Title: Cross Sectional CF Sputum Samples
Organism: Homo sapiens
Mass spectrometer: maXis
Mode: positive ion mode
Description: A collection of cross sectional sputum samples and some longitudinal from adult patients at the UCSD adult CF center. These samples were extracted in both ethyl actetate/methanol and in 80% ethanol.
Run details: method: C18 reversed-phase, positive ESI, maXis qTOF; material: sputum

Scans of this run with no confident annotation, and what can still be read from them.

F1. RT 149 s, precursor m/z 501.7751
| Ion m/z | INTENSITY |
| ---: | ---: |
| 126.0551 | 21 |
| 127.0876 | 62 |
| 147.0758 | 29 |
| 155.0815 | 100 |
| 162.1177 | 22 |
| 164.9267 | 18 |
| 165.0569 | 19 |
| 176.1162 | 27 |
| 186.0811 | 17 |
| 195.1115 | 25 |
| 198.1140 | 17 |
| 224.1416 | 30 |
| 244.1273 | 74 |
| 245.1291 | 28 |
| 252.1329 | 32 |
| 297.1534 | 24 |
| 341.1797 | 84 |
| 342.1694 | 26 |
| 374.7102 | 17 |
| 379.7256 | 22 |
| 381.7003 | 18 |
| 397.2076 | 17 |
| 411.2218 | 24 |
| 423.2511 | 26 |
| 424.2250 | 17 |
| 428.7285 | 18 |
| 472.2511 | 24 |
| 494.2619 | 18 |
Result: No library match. No confident formula. Low-mass fragments fit 147.0758 C5H11N2O3+, 127.0876 C6H11N2O+.

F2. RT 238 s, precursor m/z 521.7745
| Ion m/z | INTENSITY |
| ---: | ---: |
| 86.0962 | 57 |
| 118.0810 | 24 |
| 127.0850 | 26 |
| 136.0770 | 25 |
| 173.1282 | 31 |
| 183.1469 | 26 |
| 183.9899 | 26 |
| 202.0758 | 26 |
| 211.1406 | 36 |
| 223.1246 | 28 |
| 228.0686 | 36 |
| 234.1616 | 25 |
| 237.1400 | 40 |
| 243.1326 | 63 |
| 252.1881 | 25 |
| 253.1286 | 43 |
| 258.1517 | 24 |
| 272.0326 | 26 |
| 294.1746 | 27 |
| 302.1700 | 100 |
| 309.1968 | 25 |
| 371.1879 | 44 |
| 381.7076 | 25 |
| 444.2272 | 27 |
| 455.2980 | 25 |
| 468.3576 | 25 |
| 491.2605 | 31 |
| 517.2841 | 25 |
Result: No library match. No confident formula. Low-mass fragments fit 86.0962 C5H12N+. Possible markers: 86.0962 (leucine or isoleucine immonium).

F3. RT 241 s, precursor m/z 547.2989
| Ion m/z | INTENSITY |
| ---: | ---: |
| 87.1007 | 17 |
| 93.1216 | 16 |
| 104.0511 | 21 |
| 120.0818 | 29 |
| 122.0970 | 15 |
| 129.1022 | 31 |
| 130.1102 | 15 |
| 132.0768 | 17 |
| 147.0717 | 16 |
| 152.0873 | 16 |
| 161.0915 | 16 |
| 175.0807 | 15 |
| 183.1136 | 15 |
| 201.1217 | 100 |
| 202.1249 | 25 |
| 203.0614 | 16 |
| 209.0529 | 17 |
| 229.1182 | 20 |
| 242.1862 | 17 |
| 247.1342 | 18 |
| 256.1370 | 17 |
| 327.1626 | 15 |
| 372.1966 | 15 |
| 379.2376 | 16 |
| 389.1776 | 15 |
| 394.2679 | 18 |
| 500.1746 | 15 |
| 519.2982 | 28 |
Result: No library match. No confident formula. Low-mass fragments fit 161.0915 C6H13N2O3+, 122.0970 C8H12N+, 120.0818 C8H10N+. Possible markers: 120.0818 (phenylalanine immonium).

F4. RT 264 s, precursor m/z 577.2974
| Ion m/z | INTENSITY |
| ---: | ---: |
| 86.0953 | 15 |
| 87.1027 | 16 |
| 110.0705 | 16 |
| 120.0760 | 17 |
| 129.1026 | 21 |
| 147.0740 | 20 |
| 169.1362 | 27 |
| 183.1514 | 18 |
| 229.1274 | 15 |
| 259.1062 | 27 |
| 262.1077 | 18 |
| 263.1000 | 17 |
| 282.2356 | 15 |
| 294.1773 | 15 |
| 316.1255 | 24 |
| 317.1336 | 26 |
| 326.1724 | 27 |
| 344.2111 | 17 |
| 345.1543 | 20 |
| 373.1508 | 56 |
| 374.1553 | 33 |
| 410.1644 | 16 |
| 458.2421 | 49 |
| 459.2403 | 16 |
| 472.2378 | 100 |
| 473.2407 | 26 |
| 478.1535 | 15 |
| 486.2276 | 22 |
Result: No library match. No confident formula. Low-mass fragments fit 129.1026 C6H13N2O+, 86.0953 C5H12N+.

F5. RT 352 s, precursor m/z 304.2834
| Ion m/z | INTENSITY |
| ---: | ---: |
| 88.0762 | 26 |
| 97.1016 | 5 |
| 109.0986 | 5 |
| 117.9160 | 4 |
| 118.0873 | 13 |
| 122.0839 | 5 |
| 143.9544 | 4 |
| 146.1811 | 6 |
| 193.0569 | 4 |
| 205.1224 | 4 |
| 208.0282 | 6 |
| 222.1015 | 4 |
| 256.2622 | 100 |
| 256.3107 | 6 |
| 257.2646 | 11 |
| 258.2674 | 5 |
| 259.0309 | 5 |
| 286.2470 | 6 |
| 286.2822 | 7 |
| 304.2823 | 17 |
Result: Tentative composition C17H38NO3+.
Peaks: m/z 88.0762 C4H10NO+; m/z 97.1016 C7H13+; m/z 118.0873 C5H12NO2+ (C12H26O lost); m/z 256.2622 C16H34NO+ (CH4O2 lost); m/z 304.2823 C17H38NO3+ precursor

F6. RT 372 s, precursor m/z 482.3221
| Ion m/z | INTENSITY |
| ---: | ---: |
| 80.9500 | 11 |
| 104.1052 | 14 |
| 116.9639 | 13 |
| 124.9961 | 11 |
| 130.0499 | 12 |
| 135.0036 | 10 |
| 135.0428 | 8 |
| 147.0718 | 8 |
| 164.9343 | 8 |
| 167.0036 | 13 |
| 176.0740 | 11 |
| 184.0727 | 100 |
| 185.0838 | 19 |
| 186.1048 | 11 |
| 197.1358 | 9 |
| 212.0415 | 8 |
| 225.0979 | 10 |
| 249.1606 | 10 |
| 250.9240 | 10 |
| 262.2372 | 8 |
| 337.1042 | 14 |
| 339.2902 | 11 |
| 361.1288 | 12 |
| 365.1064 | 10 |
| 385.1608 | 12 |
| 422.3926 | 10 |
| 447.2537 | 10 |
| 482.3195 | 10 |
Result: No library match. Formula candidates: C23H49NO7P+, score 0.15. Low-mass fragments fit 130.0499 C5H8NO3+.

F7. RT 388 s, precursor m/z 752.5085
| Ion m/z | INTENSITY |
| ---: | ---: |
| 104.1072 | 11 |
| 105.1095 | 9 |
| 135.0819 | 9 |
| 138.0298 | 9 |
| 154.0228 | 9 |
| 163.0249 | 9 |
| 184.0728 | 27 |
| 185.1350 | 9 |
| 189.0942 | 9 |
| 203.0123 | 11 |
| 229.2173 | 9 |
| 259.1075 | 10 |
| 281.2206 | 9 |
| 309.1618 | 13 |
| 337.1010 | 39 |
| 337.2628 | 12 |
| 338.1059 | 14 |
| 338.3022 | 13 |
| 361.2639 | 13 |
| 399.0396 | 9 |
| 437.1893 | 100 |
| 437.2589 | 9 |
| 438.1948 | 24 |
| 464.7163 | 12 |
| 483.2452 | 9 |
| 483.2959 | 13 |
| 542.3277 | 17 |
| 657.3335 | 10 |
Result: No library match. No confident formula. Low-mass fragments fit 104.1072 C5H14NO+.

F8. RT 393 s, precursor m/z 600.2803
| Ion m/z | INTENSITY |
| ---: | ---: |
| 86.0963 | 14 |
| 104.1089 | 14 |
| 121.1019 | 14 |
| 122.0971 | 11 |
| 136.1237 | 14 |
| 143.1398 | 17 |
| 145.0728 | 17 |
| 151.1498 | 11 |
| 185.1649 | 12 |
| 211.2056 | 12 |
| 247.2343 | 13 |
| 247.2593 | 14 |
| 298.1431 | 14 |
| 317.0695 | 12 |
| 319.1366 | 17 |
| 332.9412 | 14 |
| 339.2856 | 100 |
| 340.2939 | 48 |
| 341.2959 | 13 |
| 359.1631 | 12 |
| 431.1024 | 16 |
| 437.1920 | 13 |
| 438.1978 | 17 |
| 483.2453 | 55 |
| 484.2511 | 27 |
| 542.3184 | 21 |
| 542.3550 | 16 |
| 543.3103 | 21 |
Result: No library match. No confident formula. Low-mass fragments fit 122.0971 C8H12N+, 121.1019 C9H13+, 86.0963 C5H12N+.

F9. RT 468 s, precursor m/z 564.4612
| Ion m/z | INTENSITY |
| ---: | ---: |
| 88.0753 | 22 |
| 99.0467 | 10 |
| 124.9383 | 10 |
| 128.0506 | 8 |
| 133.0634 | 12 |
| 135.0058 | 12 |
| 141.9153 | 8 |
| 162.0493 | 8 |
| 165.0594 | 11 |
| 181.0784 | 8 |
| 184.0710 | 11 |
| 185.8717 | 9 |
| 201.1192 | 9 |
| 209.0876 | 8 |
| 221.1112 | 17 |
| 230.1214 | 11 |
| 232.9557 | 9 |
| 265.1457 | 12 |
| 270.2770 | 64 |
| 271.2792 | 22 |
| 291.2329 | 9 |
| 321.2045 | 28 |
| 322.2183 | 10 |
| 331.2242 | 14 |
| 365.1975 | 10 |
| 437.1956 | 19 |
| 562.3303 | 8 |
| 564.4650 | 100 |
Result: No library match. No confident formula. Low-mass fragments fit 128.0506 C9H6N+, 88.0753 C4H10NO+.

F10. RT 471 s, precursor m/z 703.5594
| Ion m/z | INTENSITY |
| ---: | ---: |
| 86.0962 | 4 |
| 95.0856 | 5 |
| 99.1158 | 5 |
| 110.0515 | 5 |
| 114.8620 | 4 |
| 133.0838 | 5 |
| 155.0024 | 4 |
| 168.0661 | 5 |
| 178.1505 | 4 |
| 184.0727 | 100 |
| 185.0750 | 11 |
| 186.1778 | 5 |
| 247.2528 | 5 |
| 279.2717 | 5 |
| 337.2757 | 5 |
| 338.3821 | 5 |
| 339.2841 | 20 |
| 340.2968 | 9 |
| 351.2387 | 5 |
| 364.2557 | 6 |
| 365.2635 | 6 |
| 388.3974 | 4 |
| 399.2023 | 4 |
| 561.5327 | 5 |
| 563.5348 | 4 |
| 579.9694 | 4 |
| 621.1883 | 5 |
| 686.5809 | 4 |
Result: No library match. No confident formula. Low-mass fragments fit 168.0661 C8H10NO3+, 95.0856 C7H11+.

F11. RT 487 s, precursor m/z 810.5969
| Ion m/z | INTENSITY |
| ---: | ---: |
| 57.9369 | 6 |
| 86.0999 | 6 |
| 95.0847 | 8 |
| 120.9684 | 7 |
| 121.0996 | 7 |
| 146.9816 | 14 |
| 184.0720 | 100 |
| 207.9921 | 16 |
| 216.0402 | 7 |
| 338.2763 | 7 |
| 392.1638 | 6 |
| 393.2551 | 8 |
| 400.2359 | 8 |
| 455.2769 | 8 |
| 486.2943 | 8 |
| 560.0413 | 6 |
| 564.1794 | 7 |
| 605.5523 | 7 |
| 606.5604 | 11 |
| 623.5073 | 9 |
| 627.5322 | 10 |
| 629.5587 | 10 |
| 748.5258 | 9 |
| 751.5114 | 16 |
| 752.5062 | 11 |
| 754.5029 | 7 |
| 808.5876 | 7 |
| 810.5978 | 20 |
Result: Likely the lipid PC 38:4 (C46H84NO8P, [M+H]+).
Peaks: m/z 95.0847 C7H11+; m/z 120.9684 C2H2O4P+; m/z 207.9921 C9H5O4P+•; m/z 455.2769 C21H44O8P+; m/z 486.2943 C25H45NO6P+; m/z 605.5523 C39H73O4+; m/z 627.5322 C41H71O4+ (C5H14NO4P lost); m/z 748.5258 C43H75NO7P+ (C3H10O lost); m/z 810.5978 C46H85NO8P+ precursor

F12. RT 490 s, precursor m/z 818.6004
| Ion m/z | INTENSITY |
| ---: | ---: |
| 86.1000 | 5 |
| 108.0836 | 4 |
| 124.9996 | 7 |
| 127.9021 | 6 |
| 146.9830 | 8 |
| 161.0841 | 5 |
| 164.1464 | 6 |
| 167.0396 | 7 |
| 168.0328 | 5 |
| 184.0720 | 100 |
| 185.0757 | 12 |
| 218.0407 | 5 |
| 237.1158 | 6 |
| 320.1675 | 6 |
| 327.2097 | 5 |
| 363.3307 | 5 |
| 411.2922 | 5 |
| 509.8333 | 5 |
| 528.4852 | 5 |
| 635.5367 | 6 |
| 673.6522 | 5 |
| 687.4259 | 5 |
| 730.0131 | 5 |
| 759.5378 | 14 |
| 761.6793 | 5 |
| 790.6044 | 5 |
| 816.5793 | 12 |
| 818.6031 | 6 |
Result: Tentative composition C48H85NO7P+.
Peaks: m/z 124.9996 C2H6O4P+; m/z 146.9830 C4H4O4P+; m/z 673.6522 C45H85O3+ (C3NO4P lost); m/z 818.6031 C48H85NO7P+ precursor

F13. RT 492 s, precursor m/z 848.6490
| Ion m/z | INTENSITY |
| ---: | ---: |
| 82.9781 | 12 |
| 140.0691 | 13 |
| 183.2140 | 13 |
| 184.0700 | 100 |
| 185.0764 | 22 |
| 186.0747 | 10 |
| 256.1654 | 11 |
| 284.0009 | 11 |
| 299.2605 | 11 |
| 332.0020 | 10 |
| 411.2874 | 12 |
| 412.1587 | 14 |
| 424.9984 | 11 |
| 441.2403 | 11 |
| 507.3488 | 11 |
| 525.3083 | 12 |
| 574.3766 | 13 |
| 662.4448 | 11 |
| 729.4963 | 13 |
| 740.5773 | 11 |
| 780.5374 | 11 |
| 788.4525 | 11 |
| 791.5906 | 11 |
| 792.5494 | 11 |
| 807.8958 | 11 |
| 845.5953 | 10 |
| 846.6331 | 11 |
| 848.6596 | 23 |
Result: Tentative composition C48H92NNaO7P+. This ion alone may not settle the call.

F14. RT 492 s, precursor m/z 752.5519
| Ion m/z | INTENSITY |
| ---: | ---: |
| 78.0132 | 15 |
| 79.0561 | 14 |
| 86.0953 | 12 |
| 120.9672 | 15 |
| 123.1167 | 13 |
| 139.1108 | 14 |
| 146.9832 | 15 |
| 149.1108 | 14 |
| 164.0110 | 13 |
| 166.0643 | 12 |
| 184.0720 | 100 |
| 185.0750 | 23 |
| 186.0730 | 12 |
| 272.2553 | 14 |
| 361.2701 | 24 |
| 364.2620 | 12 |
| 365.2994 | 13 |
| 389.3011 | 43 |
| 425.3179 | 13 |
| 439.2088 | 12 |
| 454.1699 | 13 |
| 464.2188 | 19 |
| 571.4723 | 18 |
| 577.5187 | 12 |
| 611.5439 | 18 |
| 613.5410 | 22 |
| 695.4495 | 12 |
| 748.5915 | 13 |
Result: Tentative composition C43H79NO7P+. A better scan would help confirm this.

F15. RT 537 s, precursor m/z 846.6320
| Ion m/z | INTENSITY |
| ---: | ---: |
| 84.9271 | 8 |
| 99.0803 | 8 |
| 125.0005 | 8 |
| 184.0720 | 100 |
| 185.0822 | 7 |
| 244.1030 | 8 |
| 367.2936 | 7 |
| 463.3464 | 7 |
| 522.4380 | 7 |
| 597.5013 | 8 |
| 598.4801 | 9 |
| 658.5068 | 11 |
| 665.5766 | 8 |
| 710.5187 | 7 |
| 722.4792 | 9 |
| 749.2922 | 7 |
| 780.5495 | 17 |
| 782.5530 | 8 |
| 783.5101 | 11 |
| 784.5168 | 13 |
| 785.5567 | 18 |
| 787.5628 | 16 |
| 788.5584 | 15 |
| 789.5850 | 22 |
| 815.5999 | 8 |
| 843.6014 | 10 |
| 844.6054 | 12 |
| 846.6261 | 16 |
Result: Tentative composition C48H90NNaO7P+. This ion alone may not settle the call.
Peaks: m/z 99.0803 C6H11O+; m/z 787.5628 C45H81NaO7P+ (C3H9N lost); m/z 788.5584 C44H80NNaO7P+ (C4H10 lost); m/z 846.6261 C48H90NNaO7P+ precursor

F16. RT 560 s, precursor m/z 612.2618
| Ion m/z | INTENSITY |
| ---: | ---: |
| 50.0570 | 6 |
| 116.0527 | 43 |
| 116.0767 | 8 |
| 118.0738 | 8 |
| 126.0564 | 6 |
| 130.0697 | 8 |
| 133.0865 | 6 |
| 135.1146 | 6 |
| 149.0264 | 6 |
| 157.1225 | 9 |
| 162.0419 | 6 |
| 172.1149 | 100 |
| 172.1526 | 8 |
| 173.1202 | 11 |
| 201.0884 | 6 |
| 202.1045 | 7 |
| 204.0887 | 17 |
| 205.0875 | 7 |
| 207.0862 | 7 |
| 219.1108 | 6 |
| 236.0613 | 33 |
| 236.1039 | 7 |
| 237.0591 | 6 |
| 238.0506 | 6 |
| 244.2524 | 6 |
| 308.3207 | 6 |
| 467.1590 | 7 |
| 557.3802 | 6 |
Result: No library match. No confident formula. Low-mass fragments fit 133.0865 C6H13O3+.

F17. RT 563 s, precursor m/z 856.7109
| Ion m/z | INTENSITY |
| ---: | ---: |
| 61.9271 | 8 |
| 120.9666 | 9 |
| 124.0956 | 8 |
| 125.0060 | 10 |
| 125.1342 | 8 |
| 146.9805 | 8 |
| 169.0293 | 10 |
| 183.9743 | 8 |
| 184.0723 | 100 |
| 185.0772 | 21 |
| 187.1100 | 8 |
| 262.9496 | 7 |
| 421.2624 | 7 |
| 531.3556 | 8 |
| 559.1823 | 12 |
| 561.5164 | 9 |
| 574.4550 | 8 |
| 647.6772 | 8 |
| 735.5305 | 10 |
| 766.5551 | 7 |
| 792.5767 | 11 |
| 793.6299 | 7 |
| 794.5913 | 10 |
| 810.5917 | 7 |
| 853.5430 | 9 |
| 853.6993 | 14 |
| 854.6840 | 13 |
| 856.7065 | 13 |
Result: A weak lead: PC O-42:2, C50H98NO7P, [M+H]+. A better scan would help confirm this.

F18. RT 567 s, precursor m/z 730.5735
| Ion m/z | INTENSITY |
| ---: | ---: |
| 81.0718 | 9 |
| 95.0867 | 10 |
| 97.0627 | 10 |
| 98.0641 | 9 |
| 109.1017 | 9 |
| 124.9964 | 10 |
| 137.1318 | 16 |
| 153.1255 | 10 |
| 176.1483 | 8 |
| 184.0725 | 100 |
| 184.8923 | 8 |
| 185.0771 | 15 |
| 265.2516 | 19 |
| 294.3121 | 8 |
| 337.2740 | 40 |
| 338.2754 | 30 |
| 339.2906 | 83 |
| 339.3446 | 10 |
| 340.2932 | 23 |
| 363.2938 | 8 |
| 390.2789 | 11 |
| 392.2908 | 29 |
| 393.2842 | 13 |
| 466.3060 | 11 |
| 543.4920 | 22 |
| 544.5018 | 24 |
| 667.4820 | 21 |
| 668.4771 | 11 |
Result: Tentative composition C41H81NO7P+. Class: Glycerophospholipids.
Peaks: m/z 109.1017 C8H13+; m/z 137.1318 C10H17+; m/z 265.2516 C18H33O+; m/z 337.2740 C21H37O3+; m/z 339.2906 C21H39O3+; m/z 392.2908 C20H43NO4P+; m/z 543.4920 C33H68O3P+ (C8H13NO4 lost); m/z 544.5018 C40H64+•

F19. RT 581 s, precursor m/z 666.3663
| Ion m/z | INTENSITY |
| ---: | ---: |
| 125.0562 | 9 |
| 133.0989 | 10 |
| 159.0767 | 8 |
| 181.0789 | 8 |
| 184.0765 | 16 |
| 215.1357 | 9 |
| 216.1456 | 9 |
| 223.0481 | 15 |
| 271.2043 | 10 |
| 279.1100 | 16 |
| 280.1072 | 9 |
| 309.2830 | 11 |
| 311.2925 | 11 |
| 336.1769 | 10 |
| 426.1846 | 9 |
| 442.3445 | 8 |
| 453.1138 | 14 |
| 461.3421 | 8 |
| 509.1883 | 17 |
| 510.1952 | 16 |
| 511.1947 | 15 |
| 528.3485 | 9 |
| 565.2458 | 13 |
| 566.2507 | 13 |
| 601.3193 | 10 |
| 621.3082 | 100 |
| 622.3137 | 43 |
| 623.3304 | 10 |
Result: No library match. No confident formula. Mass differences fit C2H7N to 621.3082.
